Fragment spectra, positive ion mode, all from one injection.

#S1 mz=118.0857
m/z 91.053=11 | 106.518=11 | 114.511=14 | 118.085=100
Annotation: Best ion formula, uncertain: C5H12NO2+. A better scan would help confirm this. Eluted at 475 s.

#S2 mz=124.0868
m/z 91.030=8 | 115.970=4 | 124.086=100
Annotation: Best ion formula, uncertain: C6H10N3+. A better scan would help confirm this. Eluted at 495 s.

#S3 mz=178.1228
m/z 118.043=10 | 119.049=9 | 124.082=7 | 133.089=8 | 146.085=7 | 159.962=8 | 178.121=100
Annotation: Best ion formula, uncertain: C11H16NO+. Eluted at 471 s.

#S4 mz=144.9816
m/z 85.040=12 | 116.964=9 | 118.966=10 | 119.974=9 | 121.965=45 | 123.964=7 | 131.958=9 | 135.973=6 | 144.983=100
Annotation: Best ion formula, uncertain: C5H2N2NaS+. Eluted at 504 s.

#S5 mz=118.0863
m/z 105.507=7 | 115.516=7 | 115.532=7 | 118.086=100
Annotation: Best ion formula, uncertain: C5H12NO2+. A better scan would help confirm this. Eluted at 458 s.

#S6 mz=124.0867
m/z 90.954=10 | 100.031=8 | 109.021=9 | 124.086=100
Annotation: Likely formula C6H9N3 ([M+H]+, ion C6H10N3+). Eluted at 462 s.

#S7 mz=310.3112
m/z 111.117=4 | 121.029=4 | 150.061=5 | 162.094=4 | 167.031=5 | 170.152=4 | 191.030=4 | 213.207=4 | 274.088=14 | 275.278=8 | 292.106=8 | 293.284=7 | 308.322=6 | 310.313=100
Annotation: Losses from the precursor: NH3 to 293.284. Formula: undetermined. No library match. Eluted at 488 s.

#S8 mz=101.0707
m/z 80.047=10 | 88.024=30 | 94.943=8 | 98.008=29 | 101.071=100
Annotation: Likely formula C4H8N2O ([M+H]+, ion C4H9N2O+). Eluted at 479 s.

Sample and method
Organism: Mus musculus
MS platform: Bruker impact HD (Q-TOF)
Time: embryonic day 15.5
Project: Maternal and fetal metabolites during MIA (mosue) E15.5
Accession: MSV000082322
